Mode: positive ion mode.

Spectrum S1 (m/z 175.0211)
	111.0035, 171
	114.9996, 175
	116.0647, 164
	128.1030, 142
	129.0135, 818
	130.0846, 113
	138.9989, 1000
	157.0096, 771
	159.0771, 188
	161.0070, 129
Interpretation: Ion formula probably C4H8NaO6+. Estimated probability 0.82. RT 0.3 min.
Annotated peaks: 111.0035 C3H4NaO3+ loss of CH2O2 + H2O | 114.9996 C2H4NaO4+ loss of C2H4O2 | 129.0135 C3H6NaO4+ loss of CH2O2 | 157.0096 C4H6NaO5+ loss of H2O

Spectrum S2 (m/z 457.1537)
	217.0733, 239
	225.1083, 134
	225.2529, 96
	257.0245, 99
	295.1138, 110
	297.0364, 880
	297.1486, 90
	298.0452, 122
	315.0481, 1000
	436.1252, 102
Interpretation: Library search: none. Candidate ion formulas, none certain: C22H25N4O5S+, score 0.10. RT 1.5 min.

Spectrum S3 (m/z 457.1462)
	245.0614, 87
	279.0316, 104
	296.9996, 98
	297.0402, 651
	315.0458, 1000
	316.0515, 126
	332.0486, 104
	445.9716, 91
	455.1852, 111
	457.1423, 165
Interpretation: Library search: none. Candidate ion formulas, none certain: C19H25N2O11+, score 0.10. RT 1.5 min.

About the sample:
Sample origin: Homo sapiens
MS platform: maXis
Study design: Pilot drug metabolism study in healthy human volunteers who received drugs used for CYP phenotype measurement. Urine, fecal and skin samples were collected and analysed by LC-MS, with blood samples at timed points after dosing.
Run details: material: skin; clinical group: healthy
Study: DrugMetabolism
